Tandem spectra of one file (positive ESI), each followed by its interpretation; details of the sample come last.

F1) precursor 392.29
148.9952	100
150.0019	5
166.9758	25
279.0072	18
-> Reads as siloxane background ion. This scan alone may not settle the call. RT 0.2 min.

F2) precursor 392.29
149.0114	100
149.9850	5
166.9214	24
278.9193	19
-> Reads as siloxane background ion. This scan alone may not settle the call. RT 0.2 min.

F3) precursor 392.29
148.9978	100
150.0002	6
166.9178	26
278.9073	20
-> Reads as siloxane background ion. This scan alone may not settle the call. RT 0.3 min.

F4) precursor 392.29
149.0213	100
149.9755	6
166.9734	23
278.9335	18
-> Reads as siloxane background ion. This scan alone may not settle the call. RT 0.3 min.

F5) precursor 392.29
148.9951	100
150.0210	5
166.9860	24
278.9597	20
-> Reads as siloxane background ion. This scan alone may not settle the call. RT 0.3 min.

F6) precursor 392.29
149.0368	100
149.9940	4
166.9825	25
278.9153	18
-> Reads as siloxane background ion. This scan alone may not settle the call. RT 0.3 min.

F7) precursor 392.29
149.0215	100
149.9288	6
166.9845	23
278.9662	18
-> Reads as siloxane background ion. This scan alone may not settle the call. RT 0.3 min.

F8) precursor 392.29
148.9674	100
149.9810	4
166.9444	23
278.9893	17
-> Reads as siloxane background ion. This scan alone may not settle the call. RT 0.3 min.

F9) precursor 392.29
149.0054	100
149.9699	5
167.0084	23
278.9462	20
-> Reads as siloxane background ion. This scan alone may not settle the call. RT 0.4 min.

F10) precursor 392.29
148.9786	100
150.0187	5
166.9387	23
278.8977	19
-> Reads as siloxane background ion. This scan alone may not settle the call. RT 0.4 min.

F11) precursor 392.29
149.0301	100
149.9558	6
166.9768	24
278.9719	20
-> Reads as siloxane background ion. This scan alone may not settle the call. RT 0.4 min.

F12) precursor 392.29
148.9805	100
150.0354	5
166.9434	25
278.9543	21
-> Reads as siloxane background ion. This scan alone may not settle the call. RT 0.4 min.

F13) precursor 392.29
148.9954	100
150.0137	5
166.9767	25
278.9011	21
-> Reads as siloxane background ion. This scan alone may not settle the call. RT 0.4 min.

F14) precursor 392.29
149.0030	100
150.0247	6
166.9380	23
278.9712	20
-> Reads as siloxane background ion. This scan alone may not settle the call. RT 0.5 min.

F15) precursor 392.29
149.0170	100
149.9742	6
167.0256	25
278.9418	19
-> Reads as siloxane background ion. This scan alone may not settle the call. RT 0.5 min.

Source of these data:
Organism: Thalassiosira pseudonana
Mass spectrometer: Thermo Scientific LTQ FT Ultra
Extract: 90:10 water:acetonitrile
Method: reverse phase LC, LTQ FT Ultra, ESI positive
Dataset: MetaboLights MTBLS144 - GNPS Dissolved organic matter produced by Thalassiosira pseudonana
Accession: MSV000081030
